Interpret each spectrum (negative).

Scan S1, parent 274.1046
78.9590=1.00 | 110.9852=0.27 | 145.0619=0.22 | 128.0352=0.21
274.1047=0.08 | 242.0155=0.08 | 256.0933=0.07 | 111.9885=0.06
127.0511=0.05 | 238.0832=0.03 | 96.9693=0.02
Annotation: No confident match or formula. The spectrum may be mixed. Observed at 9.6 min. Collision energy 57.

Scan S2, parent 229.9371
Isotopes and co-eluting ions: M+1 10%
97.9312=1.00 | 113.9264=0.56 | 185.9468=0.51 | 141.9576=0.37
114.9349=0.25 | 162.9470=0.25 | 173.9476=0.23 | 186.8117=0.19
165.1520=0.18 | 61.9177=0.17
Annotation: Reads as inorganic or metal-containing ion. Confidence 0.80. Observed at 9.7 min. Collision energy 57.

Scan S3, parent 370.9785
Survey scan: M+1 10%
78.9590=1.00 O3P- | 184.9855=0.69 C3H6O7P- | 96.9697=0.40 H2O4P- | 118.6039=0.04
137.8052=0.04 | 318.4072=0.03 | 172.6090=0.03 | 95.8469=0.03
58.1630=0.03 | 106.3570=0.03 | 105.7391=0.03 | 61.5473=0.03
Annotation: Ion formula C6H13O14P2-; adduct and structure open. Confidence 0.98. Observed at 9.7 min. Collision energy 57.

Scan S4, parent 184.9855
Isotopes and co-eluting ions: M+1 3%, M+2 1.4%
78.9590=1.00 O3P- | 96.9696=0.66 H2O4P- | 184.9855=0.11 C3H6O7P- (precursor)
Annotation: Tentatively 3-phosphoglyceric acid, O=C(O)C(O)COP(=O)(O)O (C3H7O7P, [M-H]-). Confidence 0.59. Observed at 9.8 min. Collision energy 57.
Ranked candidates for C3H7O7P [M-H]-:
- 3-phosphoglyceric acid, O=C(O)C(O)COP(=O)(O)O: 59%
- 2-phosphoglyceric acid, O=C(O)C(CO)OP(=O)(O)O: 22%
- phosphono 2,3-dihydroxypropanoate, O=C(OP(=O)(O)O)C(O)CO: 3%
- none of these: 16%

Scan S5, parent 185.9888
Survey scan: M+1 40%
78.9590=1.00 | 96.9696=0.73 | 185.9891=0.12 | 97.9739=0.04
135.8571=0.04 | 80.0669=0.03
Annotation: Tentatively 3-phosphoglyceric acid, O=C(O)C(O)COP(=O)(O)O (C3H7O7P, [M-H]-). The selected precursor is its M+1 isotope peak. Confidence 0.55. Observed at 9.8 min. Collision energy 57.

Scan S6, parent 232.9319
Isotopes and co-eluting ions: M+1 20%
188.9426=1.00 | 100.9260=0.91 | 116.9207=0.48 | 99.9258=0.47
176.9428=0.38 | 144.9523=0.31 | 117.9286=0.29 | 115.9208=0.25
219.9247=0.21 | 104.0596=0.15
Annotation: Reads as inorganic or metal-containing ion. Confidence 0.80. Observed at 9.8 min. Collision energy 57.

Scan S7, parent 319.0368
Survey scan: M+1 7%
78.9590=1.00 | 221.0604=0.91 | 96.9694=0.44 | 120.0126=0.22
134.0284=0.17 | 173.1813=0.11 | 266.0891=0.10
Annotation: Candidate ion formulas, none certain: C7H16N2O8PS- (score 0.64, explains 84%). Top candidate: [M-H]- of C7H17N2O8PS. If C7H16N2O8PS-: fragment formulas: 221.0604 C7H13N2O4S-, 134.0284 C4H8NO2S-, 120.0126 C3H6NO2S-, 96.9694 H2O4P-, 78.9590 O3P-. Losses from the precursor: H3PO4 to 221.0604. Observed at 9.9 min. Collision energy 57.

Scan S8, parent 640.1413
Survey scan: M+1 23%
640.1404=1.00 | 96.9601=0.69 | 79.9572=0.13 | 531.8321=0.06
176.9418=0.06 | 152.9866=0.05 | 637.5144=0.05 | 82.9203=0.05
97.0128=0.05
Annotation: Candidate ion formulas, none certain: C39H24F2NO4S- (score 0.10, explains 64%). Observed at 10.1 min. Collision energy 57.

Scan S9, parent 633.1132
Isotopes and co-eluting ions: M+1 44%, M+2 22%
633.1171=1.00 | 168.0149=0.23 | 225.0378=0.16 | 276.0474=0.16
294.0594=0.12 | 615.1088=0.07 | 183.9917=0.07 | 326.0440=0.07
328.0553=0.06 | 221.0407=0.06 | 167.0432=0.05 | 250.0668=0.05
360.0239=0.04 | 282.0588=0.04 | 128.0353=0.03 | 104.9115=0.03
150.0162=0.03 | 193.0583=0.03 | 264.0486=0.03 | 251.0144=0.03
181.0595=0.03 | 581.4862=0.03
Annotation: Not annotated. Observed at 10.2 min. Collision energy 57.

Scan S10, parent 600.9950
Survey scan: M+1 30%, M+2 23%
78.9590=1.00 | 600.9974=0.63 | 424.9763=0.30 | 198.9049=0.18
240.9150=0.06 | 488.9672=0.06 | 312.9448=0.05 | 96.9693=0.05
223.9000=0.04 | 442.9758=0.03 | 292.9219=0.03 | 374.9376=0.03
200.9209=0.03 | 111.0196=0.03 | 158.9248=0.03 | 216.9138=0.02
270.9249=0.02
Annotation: Reads as inorganic or metal-containing ion. Confidence 0.80. Observed at 10.3 min. Collision energy 57.

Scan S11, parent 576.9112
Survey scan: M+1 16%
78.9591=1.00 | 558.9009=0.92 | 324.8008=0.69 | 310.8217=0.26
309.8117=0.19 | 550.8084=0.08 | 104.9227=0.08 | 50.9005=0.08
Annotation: Reads as inorganic or metal-containing ion. Confidence 0.80. Observed at 10.5 min. Collision energy 57.

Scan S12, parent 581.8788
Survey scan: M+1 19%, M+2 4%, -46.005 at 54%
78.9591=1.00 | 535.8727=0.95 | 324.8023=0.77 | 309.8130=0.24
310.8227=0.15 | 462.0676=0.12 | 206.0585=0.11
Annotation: Reads as inorganic or metal-containing ion. Confidence 0.80. Observed at 10.5 min. Collision energy 57.

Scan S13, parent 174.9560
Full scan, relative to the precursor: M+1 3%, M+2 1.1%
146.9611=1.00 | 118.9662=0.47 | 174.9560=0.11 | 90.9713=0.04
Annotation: Probably not a sample metabolite as such: calcium adduct ion, CaC3H3O6-. Confidence 0.89. Observed at 10.6 min. Collision energy 57.

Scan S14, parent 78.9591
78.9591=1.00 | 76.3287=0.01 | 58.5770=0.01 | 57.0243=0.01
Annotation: Ion formula O3P-; adduct and structure open. May be an in-source fragment. Observed at 12.0 min. Collision energy 57.

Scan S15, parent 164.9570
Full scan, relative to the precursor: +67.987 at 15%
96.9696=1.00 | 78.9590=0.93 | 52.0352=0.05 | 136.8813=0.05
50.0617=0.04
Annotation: Reads as inorganic or metal-containing ion. Confidence 0.65. Observed at 12.0 min. Collision energy 57.

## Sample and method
Source: Homo sapiens; Rickettsia parkeri
Instrument: Thermo Q Exactive HF hybrid Orbitrap
Study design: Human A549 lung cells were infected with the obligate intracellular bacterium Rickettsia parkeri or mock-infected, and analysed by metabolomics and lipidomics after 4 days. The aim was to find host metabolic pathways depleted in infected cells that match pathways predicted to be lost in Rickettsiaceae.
Preparation in this study: Cells washed in PBS, scraped, extracted in ice-cold methanol with internal lipid standards; HILIC metabolomics and lipidomics on Q Exactive HF, positive and negative mode separately, full MS-ddMS2.
Sample metadata: material: A549 cells; treatment: Rickettsia parkeri infection; time: 4 days; strain: A549
Project: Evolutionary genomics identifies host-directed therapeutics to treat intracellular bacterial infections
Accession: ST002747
